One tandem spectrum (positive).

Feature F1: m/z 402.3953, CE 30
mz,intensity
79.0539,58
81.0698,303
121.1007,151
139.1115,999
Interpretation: Low-mass fragments fit 139.1115 C9H15O+, 121.1007 C9H13+, 81.0698 C6H9+, 79.0539 C6H7+. Retention 16.6 min.

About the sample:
Species: Mus musculus
MS platform: Thermo Q Exactive Orbitrap
Dose: 100 uM
Treatment: iso-FA 16:0[D7] tracer
Strain: 3T3-L1
Time: 96 h
Genotype: Bckdha knockout
Material: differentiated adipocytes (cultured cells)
Cobalamin: 500 nM
Title: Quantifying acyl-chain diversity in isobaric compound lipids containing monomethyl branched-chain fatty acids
